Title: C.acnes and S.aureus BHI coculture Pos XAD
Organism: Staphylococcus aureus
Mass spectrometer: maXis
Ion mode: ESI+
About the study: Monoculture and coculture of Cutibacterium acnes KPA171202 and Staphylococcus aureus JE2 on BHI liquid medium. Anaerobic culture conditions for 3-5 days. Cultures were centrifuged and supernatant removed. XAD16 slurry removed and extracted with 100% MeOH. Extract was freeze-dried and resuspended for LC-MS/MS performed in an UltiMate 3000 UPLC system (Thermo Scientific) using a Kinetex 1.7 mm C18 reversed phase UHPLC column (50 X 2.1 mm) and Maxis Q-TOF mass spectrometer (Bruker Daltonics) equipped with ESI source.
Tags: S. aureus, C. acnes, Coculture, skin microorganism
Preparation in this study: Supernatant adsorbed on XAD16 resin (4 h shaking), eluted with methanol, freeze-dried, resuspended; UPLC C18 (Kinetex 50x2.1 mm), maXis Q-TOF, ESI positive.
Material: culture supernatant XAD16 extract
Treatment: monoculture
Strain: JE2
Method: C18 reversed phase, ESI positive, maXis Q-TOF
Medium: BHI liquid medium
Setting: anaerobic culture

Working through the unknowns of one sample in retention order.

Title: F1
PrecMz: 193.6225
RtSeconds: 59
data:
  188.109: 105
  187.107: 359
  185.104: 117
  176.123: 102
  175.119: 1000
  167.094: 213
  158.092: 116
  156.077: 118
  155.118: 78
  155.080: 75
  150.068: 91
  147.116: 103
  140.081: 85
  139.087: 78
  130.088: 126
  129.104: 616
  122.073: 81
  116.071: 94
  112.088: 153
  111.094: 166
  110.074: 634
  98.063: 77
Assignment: Not annotated.

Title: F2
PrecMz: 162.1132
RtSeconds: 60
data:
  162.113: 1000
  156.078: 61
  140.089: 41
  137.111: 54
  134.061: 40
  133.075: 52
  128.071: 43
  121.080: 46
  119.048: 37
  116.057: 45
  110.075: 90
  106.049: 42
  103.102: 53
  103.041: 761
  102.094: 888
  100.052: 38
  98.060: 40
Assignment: Composition C7H16NO3+; not identified further. A better scan would help confirm this. Much of the strong signal is not assigned to this ion.

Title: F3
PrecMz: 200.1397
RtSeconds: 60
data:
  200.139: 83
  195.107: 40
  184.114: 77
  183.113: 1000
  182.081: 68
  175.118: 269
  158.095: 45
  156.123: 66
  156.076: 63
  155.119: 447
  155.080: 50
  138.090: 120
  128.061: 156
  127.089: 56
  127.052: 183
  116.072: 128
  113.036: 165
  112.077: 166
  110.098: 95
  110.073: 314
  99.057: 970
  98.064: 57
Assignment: Best ion formula, uncertain: C9H18N3O2+. The call may need more than this one scan. Estimated probability 0.62.
Assigned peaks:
200.139 C9H18N3O2+ (precursor)
183.113 C9H15N2O2+ loss of NH3
155.119 C8H15N2O+ loss of CH3NO
127.052 C5H7N2O2+ loss of C4H11N
116.072 C5H10NO2+ loss of C4H8N2
113.036 C4H5N2O2+ loss of C5H13N
112.077 C6H10NO+ loss of C3H8N2O
110.098 C7H12N+ loss of C2H6N2O2
Structure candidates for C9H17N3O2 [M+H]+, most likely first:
3-(4-aminobutyl)-6-methylpiperazine-2,5-dione, CC1NC(=O)C(CCCCN)NC1=O: 0.21
not listed: 0.79

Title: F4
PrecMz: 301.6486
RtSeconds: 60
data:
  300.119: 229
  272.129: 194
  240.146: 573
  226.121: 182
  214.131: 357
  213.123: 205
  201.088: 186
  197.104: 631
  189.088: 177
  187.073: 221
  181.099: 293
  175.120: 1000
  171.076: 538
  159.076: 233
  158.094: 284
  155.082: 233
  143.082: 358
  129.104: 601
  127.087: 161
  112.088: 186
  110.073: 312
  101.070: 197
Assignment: Unknown.

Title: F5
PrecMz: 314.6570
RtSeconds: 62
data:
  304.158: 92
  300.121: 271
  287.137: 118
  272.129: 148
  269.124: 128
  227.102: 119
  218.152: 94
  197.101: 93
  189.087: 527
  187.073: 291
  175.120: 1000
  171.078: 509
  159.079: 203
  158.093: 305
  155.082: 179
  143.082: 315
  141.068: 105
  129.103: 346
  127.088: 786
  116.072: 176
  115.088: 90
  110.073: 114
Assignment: Not annotated.

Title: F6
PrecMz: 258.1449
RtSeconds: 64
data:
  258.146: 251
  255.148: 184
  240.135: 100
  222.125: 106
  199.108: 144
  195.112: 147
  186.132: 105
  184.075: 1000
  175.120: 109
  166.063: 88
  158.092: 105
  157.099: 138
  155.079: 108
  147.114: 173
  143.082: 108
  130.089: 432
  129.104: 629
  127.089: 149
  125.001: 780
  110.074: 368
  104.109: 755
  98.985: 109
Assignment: Losses from the precursor: 2 H2O to 222.125, C5H7NO3 to 129.104. Fragments with one fitting formula: 143.082 C6H11N2O2+, 129.104 C6H13N2O+.

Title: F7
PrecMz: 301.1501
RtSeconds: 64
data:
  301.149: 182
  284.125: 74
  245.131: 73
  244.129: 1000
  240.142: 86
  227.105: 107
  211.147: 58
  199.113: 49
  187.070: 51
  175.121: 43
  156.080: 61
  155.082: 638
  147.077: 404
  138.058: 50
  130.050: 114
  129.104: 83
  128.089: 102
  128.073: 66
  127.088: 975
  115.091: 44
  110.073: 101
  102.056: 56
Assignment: Ion C12H21N4O5+, likely [M+H]+ of C12H20N4O5; structure open. Estimated probability 0.98.
Assigned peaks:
301.149 C12H21N4O5+ (precursor)
284.125 C12H18N3O5+ loss of NH3
227.105 C10H15N2O4+ loss of C2H6N2O
175.121 C6H15N4O2+
155.082 C7H11N2O2+
147.077 C5H11N2O3+
130.050 C5H8NO3+
129.104 C6H13N2O+
127.088 C6H11N2O+
102.056 C4H8NO2+
Structure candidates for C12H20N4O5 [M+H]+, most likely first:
Gly-Pro-Gln, NCC(=O)N1CCCC1C(=O)NC(CCC(N)=O)C(=O)O: 0.49
not listed: 0.51

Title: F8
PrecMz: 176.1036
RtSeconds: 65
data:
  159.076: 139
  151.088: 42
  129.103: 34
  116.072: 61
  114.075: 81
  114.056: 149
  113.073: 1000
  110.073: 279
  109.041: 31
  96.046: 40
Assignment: Fragments with one fitting formula: 116.072 C5H10NO2+, 114.056 C5H8NO2+.

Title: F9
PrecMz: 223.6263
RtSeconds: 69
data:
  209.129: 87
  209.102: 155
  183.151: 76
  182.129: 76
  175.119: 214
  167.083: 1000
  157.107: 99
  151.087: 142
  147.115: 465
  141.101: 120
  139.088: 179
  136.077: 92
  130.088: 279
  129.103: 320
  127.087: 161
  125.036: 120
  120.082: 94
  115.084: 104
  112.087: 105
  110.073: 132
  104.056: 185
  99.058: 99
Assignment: Unknown.

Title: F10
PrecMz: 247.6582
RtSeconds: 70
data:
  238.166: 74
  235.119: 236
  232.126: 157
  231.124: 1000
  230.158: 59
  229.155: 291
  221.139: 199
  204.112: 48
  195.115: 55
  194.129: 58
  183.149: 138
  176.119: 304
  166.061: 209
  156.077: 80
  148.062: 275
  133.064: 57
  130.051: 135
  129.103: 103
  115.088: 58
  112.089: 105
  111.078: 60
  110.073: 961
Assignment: Unassigned.

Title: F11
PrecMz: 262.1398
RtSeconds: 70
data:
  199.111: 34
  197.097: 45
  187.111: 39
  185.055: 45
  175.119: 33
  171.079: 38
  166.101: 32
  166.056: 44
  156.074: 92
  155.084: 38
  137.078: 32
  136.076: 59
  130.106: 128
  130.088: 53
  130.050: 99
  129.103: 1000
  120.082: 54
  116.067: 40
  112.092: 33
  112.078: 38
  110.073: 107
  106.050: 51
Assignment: Fragments with one fitting formula: 130.088 C6H12NO2+, 130.050 C5H8NO3+, 129.103 C6H13N2O+, 120.082 C8H10N+, 106.050 C3H8NO3+. Ranked ion formulas (unconfirmed): C10H20N3O5+, score 0.23.

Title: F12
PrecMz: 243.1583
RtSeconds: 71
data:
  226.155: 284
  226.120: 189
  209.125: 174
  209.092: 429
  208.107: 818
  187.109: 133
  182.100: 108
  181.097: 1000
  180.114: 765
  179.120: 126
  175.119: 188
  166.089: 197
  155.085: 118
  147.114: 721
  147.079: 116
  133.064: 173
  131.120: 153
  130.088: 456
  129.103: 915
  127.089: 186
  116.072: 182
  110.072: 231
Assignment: Not annotated.

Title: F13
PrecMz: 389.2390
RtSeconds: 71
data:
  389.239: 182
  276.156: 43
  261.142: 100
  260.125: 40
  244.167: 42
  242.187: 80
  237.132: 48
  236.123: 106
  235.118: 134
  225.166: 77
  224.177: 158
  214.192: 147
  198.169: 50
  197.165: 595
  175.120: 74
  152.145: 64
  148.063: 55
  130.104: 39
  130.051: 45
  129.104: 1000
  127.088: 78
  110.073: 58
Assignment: Tentatively Lys-Ile-Glu, CCC(C)C(NC(=O)C(N)CCCCN)C(=O)NC(CCC(=O)O)C(=O)O or a related isomer (C17H32N4O6, [M+H]+). Estimated probability 0.50.
Assigned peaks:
389.239 C17H33N4O6+ (precursor)
276.156 C11H22N3O5+
260.125 C10H18N3O5+
244.167 C11H22N3O3+
242.187 C12H24N3O2+
235.118 C10H19O6+
224.177 C12H22N3O+
214.192 C11H24N3O+
197.165 C11H21N2O+
175.120 C6H15N4O2+
152.145 C10H18N+
130.051 C5H8NO3+
129.104 C6H13N2O+
127.088 C6H11N2O+
110.073 C5H8N3+
Structure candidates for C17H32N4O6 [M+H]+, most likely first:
Lys-Leu-Glu, CC(C)CC(NC(=O)C(N)CCCCN)C(=O)NC(CCC(=O)O)C(=O)O: 0.08
Lys-Ile-Glu, CCC(C)C(NC(=O)C(N)CCCCN)C(=O)NC(CCC(=O)O)C(=O)O: 0.06
not listed: 0.86

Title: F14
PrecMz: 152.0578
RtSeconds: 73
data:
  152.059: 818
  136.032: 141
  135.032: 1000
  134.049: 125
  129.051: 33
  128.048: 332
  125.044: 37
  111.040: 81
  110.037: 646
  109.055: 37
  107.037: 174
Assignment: Losses from the precursor: NH3 to 135.032, H2O to 134.049, CH3NO to 107.037.

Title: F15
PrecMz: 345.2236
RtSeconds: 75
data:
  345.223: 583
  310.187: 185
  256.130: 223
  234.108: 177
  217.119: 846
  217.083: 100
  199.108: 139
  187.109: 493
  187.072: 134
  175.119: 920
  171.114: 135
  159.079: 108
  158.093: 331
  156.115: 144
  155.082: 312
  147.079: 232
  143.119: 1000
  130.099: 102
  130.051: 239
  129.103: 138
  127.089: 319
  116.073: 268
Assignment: Fragments with one fitting formula: 143.119 C7H15N2O+, 130.051 C5H8NO3+. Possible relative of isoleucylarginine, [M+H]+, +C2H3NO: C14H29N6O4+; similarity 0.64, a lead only.

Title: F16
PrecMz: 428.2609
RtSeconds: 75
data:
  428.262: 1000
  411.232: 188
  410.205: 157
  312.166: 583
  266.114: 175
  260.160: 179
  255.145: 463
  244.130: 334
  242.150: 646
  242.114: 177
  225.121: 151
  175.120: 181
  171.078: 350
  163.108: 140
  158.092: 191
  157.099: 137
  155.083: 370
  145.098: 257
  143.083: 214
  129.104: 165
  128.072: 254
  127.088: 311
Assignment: Ion C18H34N7O5+, likely [M+H]+ of C18H33N7O5; structure open. Class: Polypeptides. Estimated probability 0.89.
Assigned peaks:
428.262 C18H34N7O5+ (precursor)
244.130 C10H18N3O4+
225.121 C6H17N4O5+
175.120 C6H15N4O2+
171.078 C7H11N2O3+
163.108 C6H15N2O3+
158.092 C6H12N3O2+
157.099 C7H13N2O2+
155.083 C7H11N2O2+
145.098 C6H13N2O2+
143.083 C6H11N2O2+
129.104 C6H13N2O+
128.072 C6H10NO2+
127.088 C6H11N2O+

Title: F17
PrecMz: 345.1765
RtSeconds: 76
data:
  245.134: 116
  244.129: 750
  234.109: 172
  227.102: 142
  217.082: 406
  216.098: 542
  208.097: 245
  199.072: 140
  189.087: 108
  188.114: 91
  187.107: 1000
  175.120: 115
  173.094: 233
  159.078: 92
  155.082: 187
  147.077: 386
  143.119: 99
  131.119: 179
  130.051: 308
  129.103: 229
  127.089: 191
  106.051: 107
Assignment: Ion C14H25N4O6+, likely [M+H]+ of C14H24N4O6; structure open. Estimated probability 0.80.
Assigned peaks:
234.109 C8H16N3O5+
217.082 C8H13N2O5+
216.098 C8H14N3O4+
199.072 C8H11N2O4+
189.087 C7H13N2O4+
175.120 C6H15N4O2+
173.094 C7H13N2O3+
159.078 C6H11N2O3+
155.082 C7H11N2O2+
147.077 C5H11N2O3+
143.119 C7H15N2O+
131.119 C6H15N2O+
130.051 C5H8NO3+
129.103 C6H13N2O+
106.051 C3H8NO3+

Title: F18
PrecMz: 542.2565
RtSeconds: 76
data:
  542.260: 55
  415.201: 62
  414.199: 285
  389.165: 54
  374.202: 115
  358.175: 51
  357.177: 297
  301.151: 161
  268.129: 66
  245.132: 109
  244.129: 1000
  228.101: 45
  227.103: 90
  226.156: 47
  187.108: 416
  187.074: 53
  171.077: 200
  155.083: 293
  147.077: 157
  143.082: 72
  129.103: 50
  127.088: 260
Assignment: Fragments with one fitting formula: 171.077 C7H11N2O3+, 147.077 C5H11N2O3+, 143.082 C6H11N2O2+, 127.088 C6H11N2O+.

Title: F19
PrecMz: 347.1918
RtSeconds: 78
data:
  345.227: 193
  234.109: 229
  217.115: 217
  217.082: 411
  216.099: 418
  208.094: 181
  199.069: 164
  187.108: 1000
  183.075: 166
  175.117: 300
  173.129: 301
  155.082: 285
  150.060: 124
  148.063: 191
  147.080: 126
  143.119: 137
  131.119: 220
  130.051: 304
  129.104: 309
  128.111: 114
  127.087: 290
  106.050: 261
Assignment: Ion C14H27N4O6+, likely [M+H]+ of C14H26N4O6; structure open. A better scan would help confirm this. Estimated probability 0.92.
Assigned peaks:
234.109 C8H16N3O5+
217.082 C8H13N2O5+
216.099 C8H14N3O4+
208.094 C6H14N3O5+
187.108 C8H15N2O3+
173.129 C8H17N2O2+
155.082 C7H11N2O2+
147.080 C8H9N3+•
143.119 C7H15N2O+
131.119 C6H15N2O+
130.051 C5H8NO3+
127.087 C6H11N2O+
106.050 C3H8NO3+
Structure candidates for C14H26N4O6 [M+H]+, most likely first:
Ile-Gln-Ser, CCC(C)C(N)C(=O)NC(CCC(N)=O)C(=O)NC(CO)C(=O)O: 0.08
Leu-Gln-Ser, CC(C)CC(N)C(=O)NC(CCC(N)=O)C(=O)NC(CO)C(=O)O: 0.05
not listed: 0.87

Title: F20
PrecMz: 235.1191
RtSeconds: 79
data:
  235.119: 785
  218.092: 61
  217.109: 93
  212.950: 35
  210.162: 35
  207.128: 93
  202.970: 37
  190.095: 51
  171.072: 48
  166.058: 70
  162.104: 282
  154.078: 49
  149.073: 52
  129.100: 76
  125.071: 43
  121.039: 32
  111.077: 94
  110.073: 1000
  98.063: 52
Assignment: Best structure, with high confidence: Cyclo(his-pro), O=C1C(Cc2cnc[nH]2)N=C(O)C2CCCN12 (C11H14N4O2, [M+H]+). A better scan would help confirm this. Estimated probability 0.92.
Assigned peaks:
235.119 C11H15N4O2+ (precursor)
217.109 C11H13N4O+ loss of H2O
125.071 C6H9N2O+
Structure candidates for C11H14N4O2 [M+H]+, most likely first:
Cyclo(his-pro), O=C1C(Cc2cnc[nH]2)N=C(O)C2CCCN12: 0.92
not listed: 0.08

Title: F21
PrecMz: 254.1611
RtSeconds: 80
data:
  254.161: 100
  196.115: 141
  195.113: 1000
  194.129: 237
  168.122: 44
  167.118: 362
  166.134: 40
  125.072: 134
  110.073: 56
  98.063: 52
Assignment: Tentatively Verpacamide A, NC(N)=NCCCC1NC(=O)C2CCCN2C1=O or a related isomer (C11H19N5O2, [M+H]+). Estimated probability 0.58.
Assigned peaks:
254.161 C11H20N5O2+ (precursor)
195.113 C10H15N2O2+ loss of CH5N3
194.129 C10H16N3O+ loss of CH4N2O
167.118 C9H15N2O+ loss of C2H5N3O
125.072 C6H9N2O+
Structure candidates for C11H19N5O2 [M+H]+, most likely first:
Verpacamide A, NC(N)=NCCCC1NC(=O)C2CCCN2C1=O: 0.58
not listed: 0.42

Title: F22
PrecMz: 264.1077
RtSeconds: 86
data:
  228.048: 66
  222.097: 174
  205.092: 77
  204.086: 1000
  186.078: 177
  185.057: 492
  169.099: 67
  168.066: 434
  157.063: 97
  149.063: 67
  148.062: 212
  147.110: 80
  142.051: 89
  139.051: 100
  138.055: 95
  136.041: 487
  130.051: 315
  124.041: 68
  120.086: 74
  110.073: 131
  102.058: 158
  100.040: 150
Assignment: Ion C10H18NO7+, likely [M+H]+ of C10H17NO7; structure open. A better scan would help confirm this. Estimated probability 0.81.
Assigned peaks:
222.097 C8H16NO6+ loss of C2H2O
168.066 C8H10NO3+ loss of C2H8O4
148.062 C5H10NO4+
142.051 C6H8NO3+
138.055 C7H8NO2+
136.041 C7H6NO2+
130.051 C5H8NO3+
100.040 C4H6NO2+
